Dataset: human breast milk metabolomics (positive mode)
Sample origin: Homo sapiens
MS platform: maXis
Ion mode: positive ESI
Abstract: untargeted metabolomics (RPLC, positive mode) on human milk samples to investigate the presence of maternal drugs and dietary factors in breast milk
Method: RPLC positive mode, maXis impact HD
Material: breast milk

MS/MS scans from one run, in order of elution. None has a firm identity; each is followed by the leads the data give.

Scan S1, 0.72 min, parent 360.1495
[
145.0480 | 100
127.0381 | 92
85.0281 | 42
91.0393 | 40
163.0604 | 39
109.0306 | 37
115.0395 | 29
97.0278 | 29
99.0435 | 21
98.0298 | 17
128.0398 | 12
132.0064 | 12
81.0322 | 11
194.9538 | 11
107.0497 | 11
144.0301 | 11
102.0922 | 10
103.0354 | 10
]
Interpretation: Ion C12H26NO11+, likely [M+NH4]+ of C12H22O11; structure open.
Annotated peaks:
  81.0322 C5H5O+
  85.0281 C4H5O2+
  91.0393 C3H7O3+
  97.0278 C5H5O2+
  99.0435 C5H7O2+
  107.0497 C7H7O+
  115.0395 C5H7O3+
  127.0381 C6H7O3+
  163.0604 C6H11O5+

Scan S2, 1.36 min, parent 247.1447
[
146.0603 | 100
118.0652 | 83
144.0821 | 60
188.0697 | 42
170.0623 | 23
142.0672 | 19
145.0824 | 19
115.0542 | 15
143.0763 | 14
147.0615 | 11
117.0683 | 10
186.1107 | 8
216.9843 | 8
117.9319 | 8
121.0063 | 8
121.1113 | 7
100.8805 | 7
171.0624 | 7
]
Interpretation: Neutral losses: C3H9N to 188.0697. Formula candidates: C14H19N2O2+ (44% of fragment height). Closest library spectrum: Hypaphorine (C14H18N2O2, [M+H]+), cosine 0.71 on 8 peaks; too weak to name it.

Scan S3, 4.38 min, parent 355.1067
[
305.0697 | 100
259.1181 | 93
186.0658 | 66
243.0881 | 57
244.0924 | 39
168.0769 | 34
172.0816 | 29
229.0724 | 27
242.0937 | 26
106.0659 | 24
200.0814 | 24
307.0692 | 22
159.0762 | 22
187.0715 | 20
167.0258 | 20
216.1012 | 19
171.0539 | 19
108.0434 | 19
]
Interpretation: Fragments with one fitting formula: 106.0659 C7H8N+.
